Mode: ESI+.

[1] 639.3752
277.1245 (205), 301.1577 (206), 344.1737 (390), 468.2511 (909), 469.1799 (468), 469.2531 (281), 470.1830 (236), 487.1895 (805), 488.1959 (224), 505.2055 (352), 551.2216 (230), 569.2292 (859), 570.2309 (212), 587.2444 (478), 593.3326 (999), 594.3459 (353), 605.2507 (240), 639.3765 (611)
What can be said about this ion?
Composition C35H51N4O7+; not identified further. This scan alone may not settle the call. RT = 3.7 min

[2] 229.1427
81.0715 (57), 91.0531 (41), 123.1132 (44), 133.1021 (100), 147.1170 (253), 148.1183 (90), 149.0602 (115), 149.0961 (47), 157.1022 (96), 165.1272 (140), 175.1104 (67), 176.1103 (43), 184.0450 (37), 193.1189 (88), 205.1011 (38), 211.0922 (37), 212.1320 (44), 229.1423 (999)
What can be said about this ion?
Composition C12H21O4+; not identified further. RT = 3.7 min

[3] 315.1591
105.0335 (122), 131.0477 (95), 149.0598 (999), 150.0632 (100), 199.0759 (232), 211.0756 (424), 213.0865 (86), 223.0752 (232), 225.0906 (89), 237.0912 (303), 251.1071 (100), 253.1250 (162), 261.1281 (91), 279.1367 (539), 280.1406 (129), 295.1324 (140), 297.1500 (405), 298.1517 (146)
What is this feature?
Tentatively Oc1ccc2cc1-c1cc(ccc1O)CCC(O)CC(O)CC2 or a related isomer (C19H22O4, [M+H]+). RT = 3.7 min.
Assigned peaks: 105.0335: C7H5O+ | 149.0598: C9H9O2+ | 199.0759: C13H11O2+ | 211.0756: C14H11O2+ | 225.0906: C15H13O2+ loss of C4H10O2 | 237.0912: C16H13O2+ loss of C3H10O2 | 251.1071: C17H15O2+ loss of C2H8O2 | 261.1281: C19H17O+ loss of 3 H2O | 279.1367: C19H19O2+ loss of 2 H2O
Ranked candidates for C19H22O4 [M+H]+: Oc1ccc2cc1-c1cc(ccc1O)CCC(O)CC(O)CC2, p=0.28 | something else, p=0.72

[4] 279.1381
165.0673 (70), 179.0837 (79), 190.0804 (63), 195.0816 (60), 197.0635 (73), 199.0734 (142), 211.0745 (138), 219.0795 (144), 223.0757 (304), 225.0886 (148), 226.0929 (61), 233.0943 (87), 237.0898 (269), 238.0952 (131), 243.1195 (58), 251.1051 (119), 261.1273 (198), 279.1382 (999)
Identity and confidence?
Tentative composition C19H19O2+. This scan alone may not settle the call. RT = 3.7 min.
Assigned peaks: 211.0745: C14H11O2+ loss of C5H8 | 219.0795: C16H11O+ loss of C3H8O | 223.0757: C15H11O2+ loss of C4H8 | 237.0898: C16H13O2+ loss of C3H6 | 251.1051: C17H15O2+ loss of C2H4 | 261.1273: C19H17O+ loss of H2O | 279.1382: C19H19O2+ (precursor)

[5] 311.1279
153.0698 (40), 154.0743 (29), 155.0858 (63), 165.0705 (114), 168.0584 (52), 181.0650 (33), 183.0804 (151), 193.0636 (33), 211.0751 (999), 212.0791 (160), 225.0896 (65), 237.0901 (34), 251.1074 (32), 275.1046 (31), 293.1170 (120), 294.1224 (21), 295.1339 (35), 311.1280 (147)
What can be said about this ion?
Likely formula C19H18O4 ([M+H]+, ion C19H19O4+). RT = 3.7 min.
Assigned peaks: 155.0858: C12H11+ | 165.0705: C13H9+ | 183.0804: C13H11O+ | 211.0751: C14H11O2+ | 225.0896: C15H13O2+ loss of C4H6O2 | 293.1170: C19H17O3+ loss of H2O | 311.1280: C19H19O4+ (precursor)
Ranked candidates for C19H18O4 [M+H]+: O=C1CCc2ccc(O)c(c2)-c2cc(ccc2O)CCC(=O)C1 (in silico), p=0.07 | O=C1C=CC(O)Cc2ccc(O)c(c2)-c2cc(ccc2O)CC1, p=0.06 | something else, p=0.87

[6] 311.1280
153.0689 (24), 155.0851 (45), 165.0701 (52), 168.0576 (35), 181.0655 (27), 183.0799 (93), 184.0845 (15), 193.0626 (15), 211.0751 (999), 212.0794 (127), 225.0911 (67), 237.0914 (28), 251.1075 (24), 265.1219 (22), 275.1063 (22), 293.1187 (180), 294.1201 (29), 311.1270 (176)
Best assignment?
Likely formula C19H18O4 ([M+H]+, ion C19H19O4+). RT = 3.8 min.
Assigned peaks: 155.0851: C12H11+ | 165.0701: C13H9+ | 183.0799: C13H11O+ | 211.0751: C14H11O2+ | 225.0911: C15H13O2+ loss of C4H6O2 | 311.1270: C19H19O4+ (precursor)
Ranked candidates for C19H18O4 [M+H]+: O=C1CCc2ccc(O)c(c2)-c2cc(ccc2O)CCC(=O)C1 (in silico), p=0.07 | O=C1C=CC(O)Cc2ccc(O)c(c2)-c2cc(ccc2O)CC1, p=0.06 | something else, p=0.87

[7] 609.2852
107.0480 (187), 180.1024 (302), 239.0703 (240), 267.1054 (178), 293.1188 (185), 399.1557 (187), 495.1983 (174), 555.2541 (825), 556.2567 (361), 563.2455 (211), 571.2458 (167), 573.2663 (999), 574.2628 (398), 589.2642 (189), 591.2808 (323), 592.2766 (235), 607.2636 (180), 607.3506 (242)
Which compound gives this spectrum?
Mass differences fit 2 H2O to 573.2663, C2H6O to 563.2455, 3 H2O to 555.2541. RT = 3.8 min

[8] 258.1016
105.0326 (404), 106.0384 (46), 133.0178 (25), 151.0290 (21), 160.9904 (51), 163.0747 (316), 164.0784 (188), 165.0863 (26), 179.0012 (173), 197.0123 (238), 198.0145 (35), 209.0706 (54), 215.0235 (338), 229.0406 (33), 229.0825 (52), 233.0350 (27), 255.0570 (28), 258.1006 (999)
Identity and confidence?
Probably not a sample metabolite as such: calcium adduct ion, CaC10H20NO4+. RT = 3.9 min

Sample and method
Organism or sample type: Homo sapiens
Acquired on: maXis
Study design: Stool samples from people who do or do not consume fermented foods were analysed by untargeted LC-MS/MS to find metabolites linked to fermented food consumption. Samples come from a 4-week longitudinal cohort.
Material: feces
Study: Danone fermentation study
Keywords: fecal, fermentation, fermented foods
MassIVE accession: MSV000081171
